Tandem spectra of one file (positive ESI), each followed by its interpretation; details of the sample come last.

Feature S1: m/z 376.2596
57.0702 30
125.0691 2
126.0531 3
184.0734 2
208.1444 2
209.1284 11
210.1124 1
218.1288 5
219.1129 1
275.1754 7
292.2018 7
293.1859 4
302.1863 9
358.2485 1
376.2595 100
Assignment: [M+H]+ of C21H33N3O3, probably CC(C)(C)C(=O)Nc1cc(NC(=O)C(C)(C)C)cc(NC(=O)C(C)(C)C)c1. Confidence 0.75. Elutes at 14.6 min.
Assigned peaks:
- 57.0702 = C4H9+ from *C(C)(C)C
- 209.1284 = C11H17N2O2+
- 210.1124 = C11H16NO3+
- 218.1288 = C14H18O2+•
- 292.2018 = C18H28O3+•
- 302.1863 = C19H26O3+•
- 376.2595 = C21H34N3O3+ precursor
Structure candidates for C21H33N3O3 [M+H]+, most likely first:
- CC(C)(C)C(=O)Nc1cc(NC(=O)C(C)(C)C)cc(NC(=O)C(C)(C)C)c1: 0.75
- none of these: 0.25

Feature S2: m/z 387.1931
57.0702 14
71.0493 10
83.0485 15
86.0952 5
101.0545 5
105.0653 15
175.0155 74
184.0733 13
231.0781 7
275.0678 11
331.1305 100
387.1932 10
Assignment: Fragments with one fitting formula: 105.0653 C3H9N2O2+, 83.0485 C5H7O+. No confident formula. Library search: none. Elutes at 14.6 min.

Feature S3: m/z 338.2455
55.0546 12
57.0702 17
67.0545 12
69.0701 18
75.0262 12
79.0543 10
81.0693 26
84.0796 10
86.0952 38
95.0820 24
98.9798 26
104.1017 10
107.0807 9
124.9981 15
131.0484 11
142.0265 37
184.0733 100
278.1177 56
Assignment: Fragments with one fitting formula: 107.0807 C3H11N2O2+, 81.0693 C6H9+, 79.0543 C6H7+. No confident formula. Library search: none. Elutes at 14.6 min.

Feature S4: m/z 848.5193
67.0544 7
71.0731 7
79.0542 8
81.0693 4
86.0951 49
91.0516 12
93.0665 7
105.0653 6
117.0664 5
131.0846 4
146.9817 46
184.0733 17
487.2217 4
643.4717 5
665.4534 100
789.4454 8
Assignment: C48H76NNaO8P+; most likely C48H76NO8P as [M+Na]+. No structure assigned. Confidence 0.96. Elutes at 14.7 min.
Assigned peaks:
- 67.0544 = C5H7+
- 79.0542 = C6H7+
- 81.0693 = C6H9+
- 86.0951 = C5H12N+
- 131.0846 = C10H11+
- 146.9817 = C2H5NaO4P+
- 487.2217 = C27H36O6P+
- 665.4534 = C45H61O4+

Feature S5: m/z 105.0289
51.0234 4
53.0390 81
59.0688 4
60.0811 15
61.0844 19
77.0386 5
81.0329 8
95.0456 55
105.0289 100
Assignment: Fragments with one fitting formula: 81.0329 C5H5O+. No confident formula. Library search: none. Elutes at 14.7 min.

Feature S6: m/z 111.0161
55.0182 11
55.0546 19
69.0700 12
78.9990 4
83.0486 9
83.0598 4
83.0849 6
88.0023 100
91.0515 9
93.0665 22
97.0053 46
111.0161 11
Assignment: No confident formula. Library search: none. Elutes at 14.7 min.

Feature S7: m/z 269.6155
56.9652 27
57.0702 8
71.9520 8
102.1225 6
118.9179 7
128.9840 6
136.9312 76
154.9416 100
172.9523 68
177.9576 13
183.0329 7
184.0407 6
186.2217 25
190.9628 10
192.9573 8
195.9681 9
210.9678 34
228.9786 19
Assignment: Reads as inorganic or metal-containing ion. Confidence 0.80. Elutes at 14.7 min.

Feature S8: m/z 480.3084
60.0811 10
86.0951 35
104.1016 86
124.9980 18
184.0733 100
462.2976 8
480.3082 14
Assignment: Tentatively the lipid LPC 15:1 (C23H46NO7P, [M+H]+). Confidence 0.57. Elutes at 14.7 min.
Assigned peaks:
- 60.0811 = C3H10N+
- 86.0951 = C5H12N+
- 184.0733 = C5H15NO4P+
- 480.3082 = C23H47NO7P+ precursor

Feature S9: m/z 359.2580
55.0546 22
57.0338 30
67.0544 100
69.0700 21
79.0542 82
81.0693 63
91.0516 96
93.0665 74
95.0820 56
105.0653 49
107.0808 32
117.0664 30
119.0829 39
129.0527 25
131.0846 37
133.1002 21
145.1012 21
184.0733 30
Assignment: Fragments with one fitting formula: 133.1002 C10H13+, 131.0846 C10H11+, 107.0808 C3H11N2O2+, 105.0653 C3H9N2O2+, 81.0693 C6H9+, 79.0542 C6H7+. No confident formula. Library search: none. Elutes at 14.8 min.

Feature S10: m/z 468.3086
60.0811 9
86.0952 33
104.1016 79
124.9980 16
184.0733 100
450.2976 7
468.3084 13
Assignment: Ion formula probably C22H47NO7P+. This ion alone may not settle the call. Confidence 0.65. Elutes at 14.9 min.
Assigned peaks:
- 60.0811 = C3H10N+
- 86.0952 = C5H12N+
- 184.0733 = C5H15NO4P+
- 468.3084 = C22H47NO7P+ precursor

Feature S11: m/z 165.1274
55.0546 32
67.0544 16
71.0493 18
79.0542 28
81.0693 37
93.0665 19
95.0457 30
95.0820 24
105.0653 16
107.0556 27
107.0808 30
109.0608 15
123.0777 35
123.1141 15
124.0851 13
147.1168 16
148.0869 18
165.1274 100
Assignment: Ion formula probably C11H17O+. The call may need more than this one scan. Elutes at 15.0 min.

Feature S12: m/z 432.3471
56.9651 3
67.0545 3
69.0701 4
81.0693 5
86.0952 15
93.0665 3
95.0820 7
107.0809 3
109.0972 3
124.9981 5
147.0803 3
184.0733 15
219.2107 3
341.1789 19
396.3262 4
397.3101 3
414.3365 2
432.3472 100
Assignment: Fragments with one fitting formula: 107.0809 C3H11N2O2+, 81.0693 C6H9+. No confident formula. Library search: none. Elutes at 15.1 min.

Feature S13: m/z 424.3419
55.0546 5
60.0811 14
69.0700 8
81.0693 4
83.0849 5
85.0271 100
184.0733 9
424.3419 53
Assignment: Ion formula probably C25H46NO4+. The call may need more than this one scan. Confidence 0.63. Elutes at 15.1 min.
Assigned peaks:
- 55.0546 = C4H7+
- 60.0811 = C3H10N+
- 69.0700 = C5H9+
- 81.0693 = C6H9+
- 83.0849 = C6H11+
- 85.0271 = C4H5O2+
- 424.3419 = C25H46NO4+ precursor

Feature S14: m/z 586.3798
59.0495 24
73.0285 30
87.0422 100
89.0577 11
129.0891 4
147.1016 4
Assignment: Ion formula probably C27H56NO12+. The call may need more than this one scan. Some main peaks are unassigned, so the spectrum may be mixed. Elutes at 15.2 min.

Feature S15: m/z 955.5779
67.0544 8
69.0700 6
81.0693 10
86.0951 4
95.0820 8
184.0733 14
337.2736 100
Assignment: Ion formula probably C46H89N2O14P2+. Elutes at 15.4 min.

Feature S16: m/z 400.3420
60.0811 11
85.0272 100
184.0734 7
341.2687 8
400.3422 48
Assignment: Ion formula C23H46NO4+; adduct and structure open. A better scan would help confirm this. Confidence 0.93. Elutes at 15.4 min.
Assigned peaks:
- 60.0811 = C3H10N+
- 85.0272 = C4H5O2+
- 400.3422 = C23H46NO4+ precursor

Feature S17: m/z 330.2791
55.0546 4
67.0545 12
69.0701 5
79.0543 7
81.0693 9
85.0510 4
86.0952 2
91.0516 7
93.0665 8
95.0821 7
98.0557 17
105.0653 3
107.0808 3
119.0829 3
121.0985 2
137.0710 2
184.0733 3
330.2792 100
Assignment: Fragments with one fitting formula: 107.0808 C3H11N2O2+, 105.0653 C3H9N2O2+, 81.0693 C6H9+, 79.0543 C6H7+. No confident formula. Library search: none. Elutes at 15.5 min.

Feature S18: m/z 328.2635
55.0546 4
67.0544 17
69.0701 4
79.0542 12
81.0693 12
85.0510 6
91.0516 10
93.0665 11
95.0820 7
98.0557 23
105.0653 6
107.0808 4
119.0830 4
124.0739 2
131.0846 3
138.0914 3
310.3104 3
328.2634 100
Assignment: Fragments with one fitting formula: 131.0846 C10H11+, 107.0808 C3H11N2O2+, 105.0653 C3H9N2O2+, 81.0693 C6H9+, 79.0542 C6H7+. No confident formula. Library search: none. Elutes at 15.6 min.

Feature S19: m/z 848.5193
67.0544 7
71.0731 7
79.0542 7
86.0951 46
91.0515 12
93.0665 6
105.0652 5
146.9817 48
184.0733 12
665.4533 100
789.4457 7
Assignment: C48H76NNaO8P+; most likely C48H76NO8P as [M+Na]+. No structure assigned. Confidence 0.96. Elutes at 15.6 min.
Assigned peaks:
- 67.0544 = C5H7+
- 79.0542 = C6H7+
- 86.0951 = C5H12N+
- 146.9817 = C2H5NaO4P+
- 665.4533 = C45H61O4+

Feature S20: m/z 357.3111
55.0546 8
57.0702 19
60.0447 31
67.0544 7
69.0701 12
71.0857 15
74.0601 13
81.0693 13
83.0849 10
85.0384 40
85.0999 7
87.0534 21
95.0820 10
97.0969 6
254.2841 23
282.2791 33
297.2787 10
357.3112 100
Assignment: Ion formula probably C20H41N2O3+. Confidence 0.78. Elutes at 15.7 min.
Assigned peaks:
- 55.0546 = C4H7+
- 57.0702 = C4H9+
- 60.0447 = C2H6NO+
- 67.0544 = C5H7+
- 69.0701 = C5H9+
- 71.0857 = C5H11+
- 74.0601 = C3H8NO+
- 81.0693 = C6H9+
- 83.0849 = C6H11+
- 85.0384 = C3H5N2O+
- 85.0999 = C6H13+
- 357.3112 = C20H41N2O3+ precursor

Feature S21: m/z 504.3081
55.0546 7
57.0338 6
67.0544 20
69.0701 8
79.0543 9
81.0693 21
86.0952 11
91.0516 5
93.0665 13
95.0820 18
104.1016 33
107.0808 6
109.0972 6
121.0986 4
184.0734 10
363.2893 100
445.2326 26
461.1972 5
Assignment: Ion formula C25H47NO7P+; adduct and structure open. A better scan would help confirm this. Elutes at 15.7 min.

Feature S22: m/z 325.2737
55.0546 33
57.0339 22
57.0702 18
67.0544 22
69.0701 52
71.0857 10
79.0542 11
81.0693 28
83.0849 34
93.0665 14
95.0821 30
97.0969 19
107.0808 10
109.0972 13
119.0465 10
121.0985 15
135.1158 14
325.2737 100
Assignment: Fragments with one fitting formula: 135.1158 C10H15+, 107.0808 C3H11N2O2+, 83.0849 C6H11+, 81.0693 C6H9+, 79.0542 C6H7+. No confident formula. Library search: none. Elutes at 15.7 min.

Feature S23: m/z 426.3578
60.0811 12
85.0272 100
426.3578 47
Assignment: Ion formula C25H48NO4+; adduct and structure open. A better scan would help confirm this. Confidence 0.98. Elutes at 15.7 min.
Assigned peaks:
- 60.0811 = C3H10N+
- 85.0272 = C4H5O2+
- 426.3578 = C25H48NO4+ precursor

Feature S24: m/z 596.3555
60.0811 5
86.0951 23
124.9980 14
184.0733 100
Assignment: Likely the lipid PC 20:1;O2 (C28H54NO10P, [M+H]+). Confidence 0.78. Elutes at 15.9 min.
Assigned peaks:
- 60.0811 = C3H10N+
- 86.0951 = C5H12N+
- 184.0733 = C5H15NO4P+

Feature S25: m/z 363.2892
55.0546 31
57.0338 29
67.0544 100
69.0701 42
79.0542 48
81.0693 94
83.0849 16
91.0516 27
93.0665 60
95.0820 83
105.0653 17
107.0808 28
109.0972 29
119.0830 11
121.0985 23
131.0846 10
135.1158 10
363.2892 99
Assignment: C23H39O3+; most likely C23H40O4 as [M+H-H2O]+. No structure assigned. Confidence 0.76. Elutes at 15.9 min.
Assigned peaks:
- 55.0546 = C4H7+
- 57.0338 = C3H5O+
- 67.0544 = C5H7+
- 69.0701 = C5H9+
- 79.0542 = C6H7+
- 81.0693 = C6H9+
- 83.0849 = C6H11+
- 131.0846 = C10H11+
- 135.1158 = C10H15+
- 363.2892 = C23H39O3+ precursor

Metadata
Source: Caenorhabditis elegans
MS platform: Q Exactive HF
Study design: Comparative metabolomics of C. elegans mutants lacking lysosome-related organelles (glo-1) or carboxylesterases (cest genes) against wild type, to find which modular ascarosides and glucosides depend on them. Worm body (endo) and spent medium (exo) extracts were analysed.
Preparation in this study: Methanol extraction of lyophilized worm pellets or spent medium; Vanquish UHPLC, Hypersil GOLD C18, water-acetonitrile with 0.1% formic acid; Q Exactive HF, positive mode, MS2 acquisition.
Sample metadata: method: positive ion mode; material: worm body (endo-metabolome); genotype: cest-33 mutant
Title: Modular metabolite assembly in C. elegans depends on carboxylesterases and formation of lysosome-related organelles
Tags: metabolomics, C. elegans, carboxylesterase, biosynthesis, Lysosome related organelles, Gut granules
